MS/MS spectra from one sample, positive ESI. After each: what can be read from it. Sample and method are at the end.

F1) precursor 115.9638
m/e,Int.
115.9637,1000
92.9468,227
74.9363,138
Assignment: Likely inorganic or metal-containing ion. This scan alone may not settle the call. Confidence 0.75. Retention time: 12.8 min.

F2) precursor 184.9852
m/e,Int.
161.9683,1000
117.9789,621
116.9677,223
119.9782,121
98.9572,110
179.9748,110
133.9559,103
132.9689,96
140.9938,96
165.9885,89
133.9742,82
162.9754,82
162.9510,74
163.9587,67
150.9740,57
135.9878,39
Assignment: Likely inorganic or metal-containing ion. Confidence 0.80. Retention time: 12.8 min.

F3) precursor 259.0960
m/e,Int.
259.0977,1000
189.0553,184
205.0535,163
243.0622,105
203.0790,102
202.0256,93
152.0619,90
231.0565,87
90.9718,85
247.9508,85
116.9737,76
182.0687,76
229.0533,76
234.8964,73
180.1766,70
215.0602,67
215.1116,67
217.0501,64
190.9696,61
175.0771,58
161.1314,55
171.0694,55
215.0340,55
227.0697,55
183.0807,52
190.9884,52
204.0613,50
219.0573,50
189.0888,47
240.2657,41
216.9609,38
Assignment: Tentative composition C15H15O4+. Retention time: 12.8 min.

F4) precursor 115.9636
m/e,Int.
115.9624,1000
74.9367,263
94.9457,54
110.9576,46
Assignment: Likely inorganic or metal-containing ion. This scan alone may not settle the call. Confidence 0.77. Retention time: 12.8 min.

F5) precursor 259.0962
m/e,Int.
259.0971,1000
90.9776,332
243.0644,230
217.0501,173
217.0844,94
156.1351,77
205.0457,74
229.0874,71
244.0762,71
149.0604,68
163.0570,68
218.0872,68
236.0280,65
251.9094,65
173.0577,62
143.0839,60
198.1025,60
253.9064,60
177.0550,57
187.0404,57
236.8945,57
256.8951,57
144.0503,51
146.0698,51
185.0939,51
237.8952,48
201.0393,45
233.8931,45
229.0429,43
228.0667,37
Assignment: Tentative composition C15H15O4+. Retention time: 12.8 min.

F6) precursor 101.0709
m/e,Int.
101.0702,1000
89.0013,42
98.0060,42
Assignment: The ion is C4H9N2O+. This scan alone may not settle the call. Retention time: 12.8 min.

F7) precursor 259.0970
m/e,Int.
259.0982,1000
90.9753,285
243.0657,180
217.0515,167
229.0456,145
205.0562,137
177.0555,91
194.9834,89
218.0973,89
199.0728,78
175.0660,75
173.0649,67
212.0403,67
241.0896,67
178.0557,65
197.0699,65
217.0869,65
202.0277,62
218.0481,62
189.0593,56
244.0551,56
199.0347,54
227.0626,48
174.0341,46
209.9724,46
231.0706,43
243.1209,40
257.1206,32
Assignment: Tentative composition C15H15O4+. Retention time: 12.8 min.

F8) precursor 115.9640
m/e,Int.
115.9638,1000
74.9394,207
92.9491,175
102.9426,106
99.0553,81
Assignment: Likely nickel adduct ion: NiC2H4NO+. Confidence 0.58. Retention time: 12.9 min.

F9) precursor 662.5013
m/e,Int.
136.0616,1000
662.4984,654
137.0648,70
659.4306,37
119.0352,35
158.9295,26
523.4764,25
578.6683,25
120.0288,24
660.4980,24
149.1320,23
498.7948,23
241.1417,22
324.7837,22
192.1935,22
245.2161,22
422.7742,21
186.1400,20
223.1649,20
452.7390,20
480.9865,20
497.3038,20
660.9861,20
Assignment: Ion C40H64N5O3+, likely [M+H]+ of C40H63N5O3; structure open. This scan alone may not settle the call. Confidence 0.70. Retention time: 12.9 min.
Structure candidates for C40H63N5O3 [M+H]+, most likely first: adenosylhopane, CC(CCC1OC(n2cnc3c(N)ncnc32)C(O)C1O)C1CCC2(C)C1CCC1(C)C2CCC2C3(C)CCCC(C)(C)C3CCC21C 0.24; CC(CCC1OC(n2cnc3c(N)ncnc32)C(O)C1O)C1CC2CCC3(C)C(CCC4C5(C)CCCC(C)(C)C5CCC43C)C2(C)C1 0.12; not listed 0.64
Peaks: 662.4984 = precursor; 136.0616 = C5H6N5+

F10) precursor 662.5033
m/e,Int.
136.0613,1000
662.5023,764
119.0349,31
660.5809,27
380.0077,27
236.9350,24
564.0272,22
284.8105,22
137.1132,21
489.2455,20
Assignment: Tentative composition C40H64N5O3+. This scan alone may not settle the call. Confidence 0.74. Retention time: 12.9 min.
Peaks: 662.5023 = precursor; 136.0613 = C5H6N5+

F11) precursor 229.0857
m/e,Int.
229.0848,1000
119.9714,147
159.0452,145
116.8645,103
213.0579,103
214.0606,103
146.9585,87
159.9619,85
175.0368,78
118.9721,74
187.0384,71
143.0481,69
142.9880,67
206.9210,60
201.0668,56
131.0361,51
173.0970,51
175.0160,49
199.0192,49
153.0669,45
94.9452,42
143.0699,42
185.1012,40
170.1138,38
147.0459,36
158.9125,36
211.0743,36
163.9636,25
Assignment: Tentative composition C14H13O3+. Retention time: 12.9 min.

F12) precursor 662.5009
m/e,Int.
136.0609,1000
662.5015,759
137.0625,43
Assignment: Tentative composition C40H64N5O3+. This scan alone may not settle the call. Confidence 0.74. Retention time: 12.9 min.
Peaks: 662.5015 = precursor; 136.0609 = C5H6N5+

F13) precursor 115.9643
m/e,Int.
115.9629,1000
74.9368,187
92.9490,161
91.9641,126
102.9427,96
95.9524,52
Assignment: Likely inorganic or metal-containing ion. This scan alone may not settle the call. Confidence 0.77. Retention time: 12.9 min.

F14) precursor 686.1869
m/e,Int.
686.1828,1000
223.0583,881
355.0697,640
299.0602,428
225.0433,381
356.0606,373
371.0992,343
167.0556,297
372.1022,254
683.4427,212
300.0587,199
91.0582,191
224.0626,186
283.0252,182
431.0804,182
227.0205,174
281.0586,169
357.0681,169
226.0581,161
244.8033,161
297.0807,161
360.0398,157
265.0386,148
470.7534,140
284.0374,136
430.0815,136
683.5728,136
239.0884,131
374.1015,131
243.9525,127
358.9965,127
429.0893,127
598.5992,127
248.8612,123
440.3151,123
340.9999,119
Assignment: Likely siloxane background ion. This scan alone may not settle the call. Confidence 0.93. Retention time: 13.0 min.

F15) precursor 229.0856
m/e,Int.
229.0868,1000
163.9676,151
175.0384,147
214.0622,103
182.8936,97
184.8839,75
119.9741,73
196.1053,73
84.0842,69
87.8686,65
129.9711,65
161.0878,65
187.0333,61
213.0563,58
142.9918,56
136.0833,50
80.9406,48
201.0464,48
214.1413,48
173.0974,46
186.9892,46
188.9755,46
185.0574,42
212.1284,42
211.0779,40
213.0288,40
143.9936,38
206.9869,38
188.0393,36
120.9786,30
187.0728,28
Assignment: Tentative composition C14H13O3+. Retention time: 13.0 min.

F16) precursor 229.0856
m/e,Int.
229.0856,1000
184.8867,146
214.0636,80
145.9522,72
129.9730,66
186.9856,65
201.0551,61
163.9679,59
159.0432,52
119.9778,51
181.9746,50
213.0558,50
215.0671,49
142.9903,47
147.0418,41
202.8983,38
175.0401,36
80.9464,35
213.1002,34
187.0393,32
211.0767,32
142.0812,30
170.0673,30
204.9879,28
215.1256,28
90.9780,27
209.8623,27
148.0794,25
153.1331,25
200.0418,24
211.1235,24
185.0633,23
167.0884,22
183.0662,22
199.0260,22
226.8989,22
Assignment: Tentative composition C14H13O3+. Retention time: 13.0 min.

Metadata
Organism: Citrus sinensis
MS platform: maXis 4G
Preparation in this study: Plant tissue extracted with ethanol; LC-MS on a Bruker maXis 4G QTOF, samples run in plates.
Hlb disease rating: 3.5
Health: Sick
Strain: Parson Brown
Genotype: rootstock: Sour Orange
Material: Roots
Data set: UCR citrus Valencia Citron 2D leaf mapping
